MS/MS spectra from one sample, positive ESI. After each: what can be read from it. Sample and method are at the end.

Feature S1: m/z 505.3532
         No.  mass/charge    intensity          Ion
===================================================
           1      169.123            6  C10H17O2+
           2      181.123            5  C11H17O2+
           3      221.154            2  C14H21O2+
           4      301.216           11  C20H29O2+
           5      319.227           14  C20H31O3+
           6      336.254            3
           7      337.238            6  C20H33O4+
           8      337.257            3
           9      389.269            2  C24H37O4+
          10      464.193            8
          11      469.333            7  C30H45O4+
          12      487.343           19  C30H47O5+
          13      487.363           22
          14      505.352          100  precursor
Which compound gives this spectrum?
Tentative composition C30H49O6+. RT 5.6 min.

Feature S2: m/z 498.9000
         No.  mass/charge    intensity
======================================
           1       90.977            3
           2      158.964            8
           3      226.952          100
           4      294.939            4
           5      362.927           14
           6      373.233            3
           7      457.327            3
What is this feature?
Reads as inorganic or metal-containing ion. RT 7.3 min.

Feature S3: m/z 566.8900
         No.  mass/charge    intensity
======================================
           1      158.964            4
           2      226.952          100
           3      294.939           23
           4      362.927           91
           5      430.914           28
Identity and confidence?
Reads as inorganic or metal-containing ion. RT 7.4 min.

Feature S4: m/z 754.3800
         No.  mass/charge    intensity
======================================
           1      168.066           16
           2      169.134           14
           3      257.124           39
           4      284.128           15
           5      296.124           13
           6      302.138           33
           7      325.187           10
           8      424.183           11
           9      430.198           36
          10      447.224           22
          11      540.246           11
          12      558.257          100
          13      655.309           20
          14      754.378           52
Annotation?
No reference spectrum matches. Candidate ion formulas, none certain: C42H52N5O8+ (100% of fragment height). Fragments with one fitting formula: 169.134 C9H17N2O+, 168.066 C8H10NO3+. RT 3.5 min.

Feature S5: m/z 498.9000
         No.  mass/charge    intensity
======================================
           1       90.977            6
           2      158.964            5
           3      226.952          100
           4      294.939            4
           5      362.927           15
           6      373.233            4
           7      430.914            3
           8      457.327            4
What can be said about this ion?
Reads as inorganic or metal-containing ion. RT 7.2 min.

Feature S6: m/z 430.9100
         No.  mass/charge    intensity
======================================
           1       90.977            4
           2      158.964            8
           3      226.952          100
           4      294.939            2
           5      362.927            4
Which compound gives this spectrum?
Reads as inorganic or metal-containing ion. RT 6.7 min.

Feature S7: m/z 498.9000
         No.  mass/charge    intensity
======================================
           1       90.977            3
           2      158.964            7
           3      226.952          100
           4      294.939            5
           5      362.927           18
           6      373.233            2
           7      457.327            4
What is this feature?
Reads as inorganic or metal-containing ion. RT 7.5 min.

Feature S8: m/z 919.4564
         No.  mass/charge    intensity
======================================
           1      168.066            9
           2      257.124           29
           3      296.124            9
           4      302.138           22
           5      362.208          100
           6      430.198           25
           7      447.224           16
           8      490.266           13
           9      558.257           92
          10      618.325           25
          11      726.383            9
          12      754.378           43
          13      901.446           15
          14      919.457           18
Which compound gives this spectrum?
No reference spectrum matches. No formula scored well. Mass differences fit H2O to 901.446. Fragments with one fitting formula: 168.066 C8H10NO3+. RT 3.7 min.

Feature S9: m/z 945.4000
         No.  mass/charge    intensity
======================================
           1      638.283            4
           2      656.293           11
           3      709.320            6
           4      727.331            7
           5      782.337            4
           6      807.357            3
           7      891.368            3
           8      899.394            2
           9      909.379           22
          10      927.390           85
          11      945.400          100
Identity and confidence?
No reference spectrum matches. No formula scored well. Mass differences fit H2O to 927.390, 2 H2O to 909.379. RT 3.3 min.

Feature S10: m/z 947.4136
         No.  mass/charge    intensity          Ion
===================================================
           1      210.088            7 C9H12N3O3+
           2      779.337            3
           3      791.362            5
           4      795.332            6
           5      797.347            4
           6      809.373           14
           7      893.384            8 C46H53N8O11+
           8      911.395           41 C46H55N8O12+
           9      915.417            3
          10      929.405          100 C46H57N8O13+
          11      947.415           54  precursor
Best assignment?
Likely formula C46H58N8O14 ([M+H]+, ion C46H59N8O14+). RT 3.3 min.

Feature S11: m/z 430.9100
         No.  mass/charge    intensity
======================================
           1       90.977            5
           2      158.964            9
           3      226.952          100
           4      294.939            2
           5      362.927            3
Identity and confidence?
Reads as inorganic or metal-containing ion. RT 7.3 min.

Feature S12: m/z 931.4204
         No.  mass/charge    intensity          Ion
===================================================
           1      210.088            4
           2      460.253            2
           3      494.238            5
           4      656.294            2
           5      775.367            4
           6      793.376            5
           7      877.388            5 C46H53N8O10+
           8      895.399           39 C46H55N8O11+
           9      913.409          100 C46H57N8O12+
          10      931.418           35  precursor
Which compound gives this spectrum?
Likely formula C46H58N8O13 ([M+H]+, ion C46H59N8O13+). This scan alone may not settle the call. RT 3.3 min.

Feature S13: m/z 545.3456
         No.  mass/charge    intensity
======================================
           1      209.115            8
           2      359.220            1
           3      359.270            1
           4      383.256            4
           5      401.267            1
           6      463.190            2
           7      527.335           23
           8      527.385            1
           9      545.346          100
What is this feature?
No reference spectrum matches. Candidate ion formulas, none certain: C30H50NaO7+ (78% of fragment height). If right, neutral C30H50O7, [M+Na]+. If C30H50NaO7+: peaks explained: 527.335 C30H48NaO6+, 383.256 C23H36NaO3+, 209.115 C10H18NaO3+. Mass differences fit H2O to 527.335. RT 5.7 min.

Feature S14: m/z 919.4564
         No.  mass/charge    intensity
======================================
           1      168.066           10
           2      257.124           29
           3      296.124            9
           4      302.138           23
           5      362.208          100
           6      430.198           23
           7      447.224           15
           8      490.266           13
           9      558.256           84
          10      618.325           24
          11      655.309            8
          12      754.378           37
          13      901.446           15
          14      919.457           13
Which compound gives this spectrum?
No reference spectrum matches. No formula scored well. Mass differences fit H2O to 901.446. Fragments with one fitting formula: 168.066 C8H10NO3+. RT 3.5 min.

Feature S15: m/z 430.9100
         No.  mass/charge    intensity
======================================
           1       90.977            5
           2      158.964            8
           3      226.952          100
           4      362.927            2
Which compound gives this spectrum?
Reads as inorganic or metal-containing ion. RT 7.0 min.

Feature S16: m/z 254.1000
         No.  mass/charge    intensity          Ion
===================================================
           1       87.044            8    C4H7O2+
           2      172.097          100  C8H14NO3+
           3      194.079            8 C8H13NNaO3+
           4      254.100           37  precursor
Annotation?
[M+Na]+ of C10H17NO5; best candidate, uncertain: 2-[acetyl(2-acetyloxyethyl)amino]ethyl acetate, CC(=O)OCCN(CCOC(C)=O)C(C)=O. Class: Carboxylic acids and derivatives. RT 5.9 min.
Structure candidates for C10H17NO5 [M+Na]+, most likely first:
  2-[acetyl(2-acetyloxyethyl)amino]ethyl acetate, CC(=O)OCCN(CCOC(C)=O)C(C)=O 64%
  none of these 36%

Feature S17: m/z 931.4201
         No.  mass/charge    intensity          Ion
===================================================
           1      210.088            4 C9H12N3O3+
           2      656.293            3
           3      775.367            4
           4      793.377            5
           5      877.389            7 C46H53N8O10+
           6      895.400           45 C46H55N8O11+
           7      913.410          100 C46H57N8O12+
           8      931.421           20  precursor
Which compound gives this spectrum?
Likely formula C46H58N8O13 ([M+H]+, ion C46H59N8O13+). This scan alone may not settle the call. RT 3.4 min.

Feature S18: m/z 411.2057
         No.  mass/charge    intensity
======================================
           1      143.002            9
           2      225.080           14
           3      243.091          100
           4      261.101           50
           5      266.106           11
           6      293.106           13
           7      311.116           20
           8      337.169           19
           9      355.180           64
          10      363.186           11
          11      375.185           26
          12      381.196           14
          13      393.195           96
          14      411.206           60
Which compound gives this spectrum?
Reads as metal adduct ion. RT 3.0 min.

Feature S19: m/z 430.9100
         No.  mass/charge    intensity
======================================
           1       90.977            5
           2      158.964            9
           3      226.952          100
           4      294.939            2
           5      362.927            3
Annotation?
Reads as inorganic or metal-containing ion. RT 7.1 min.

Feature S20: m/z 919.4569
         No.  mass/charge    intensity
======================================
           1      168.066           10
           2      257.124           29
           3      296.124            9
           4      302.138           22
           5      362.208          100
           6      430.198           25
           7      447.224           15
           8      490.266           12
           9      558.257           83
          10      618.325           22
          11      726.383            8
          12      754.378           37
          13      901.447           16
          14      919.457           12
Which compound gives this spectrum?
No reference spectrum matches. No formula scored well. Mass differences fit H2O to 901.447. Fragments with one fitting formula: 168.066 C8H10NO3+. RT 3.6 min.

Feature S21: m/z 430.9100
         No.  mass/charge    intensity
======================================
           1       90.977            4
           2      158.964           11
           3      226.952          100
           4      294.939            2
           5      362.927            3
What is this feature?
Reads as inorganic or metal-containing ion. RT 7.2 min.

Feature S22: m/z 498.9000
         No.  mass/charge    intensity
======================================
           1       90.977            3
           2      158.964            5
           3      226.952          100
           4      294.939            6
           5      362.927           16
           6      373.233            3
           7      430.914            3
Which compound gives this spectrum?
Reads as inorganic or metal-containing ion. RT 7.3 min.

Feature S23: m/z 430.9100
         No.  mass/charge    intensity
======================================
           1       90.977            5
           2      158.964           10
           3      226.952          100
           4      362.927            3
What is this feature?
Reads as inorganic or metal-containing ion. RT 6.9 min.

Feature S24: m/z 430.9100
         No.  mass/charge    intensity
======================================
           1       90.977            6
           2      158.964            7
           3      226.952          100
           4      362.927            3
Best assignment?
Reads as inorganic or metal-containing ion. RT 7.4 min.

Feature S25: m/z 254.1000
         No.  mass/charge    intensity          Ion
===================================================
           1       87.044           10    C4H7O2+
           2      172.097          100  C8H14NO3+
           3      194.079            9 C8H13NNaO3+
           4      254.100           36  precursor
Which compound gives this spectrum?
[M+Na]+ of C10H17NO5; best candidate, uncertain: 2-[acetyl(2-acetyloxyethyl)amino]ethyl acetate, CC(=O)OCCN(CCOC(C)=O)C(C)=O. Class: Carboxylic acids and derivatives. RT 5.8 min.
Structure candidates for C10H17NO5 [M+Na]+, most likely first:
  2-[acetyl(2-acetyloxyethyl)amino]ethyl acetate, CC(=O)OCCN(CCOC(C)=O)C(C)=O 64%
  none of these 36%

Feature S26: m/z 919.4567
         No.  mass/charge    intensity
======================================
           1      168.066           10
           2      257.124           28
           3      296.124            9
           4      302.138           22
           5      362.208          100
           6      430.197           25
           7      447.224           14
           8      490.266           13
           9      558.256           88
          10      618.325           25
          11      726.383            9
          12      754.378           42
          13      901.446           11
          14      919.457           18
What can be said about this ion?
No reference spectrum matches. No formula scored well. Mass differences fit H2O to 901.446. Fragments with one fitting formula: 168.066 C8H10NO3+. RT 3.5 min.

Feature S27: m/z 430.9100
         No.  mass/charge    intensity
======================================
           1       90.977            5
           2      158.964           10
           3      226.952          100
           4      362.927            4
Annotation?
Reads as inorganic or metal-containing ion. RT 7.1 min.

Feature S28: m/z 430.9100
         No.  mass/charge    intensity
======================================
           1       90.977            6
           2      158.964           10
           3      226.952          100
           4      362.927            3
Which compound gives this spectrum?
Reads as inorganic or metal-containing ion. RT 7.3 min.

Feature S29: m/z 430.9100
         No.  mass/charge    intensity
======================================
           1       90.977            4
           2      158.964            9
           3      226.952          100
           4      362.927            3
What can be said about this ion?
Reads as inorganic or metal-containing ion. RT 6.9 min.

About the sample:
Organism or sample type: Methylobacter tundripaludum
Acquired on: Q-Exactive
Preparation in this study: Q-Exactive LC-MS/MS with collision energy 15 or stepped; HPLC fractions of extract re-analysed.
Method: collision energy 15
Data set: Methylobacter Natural Product Discovery
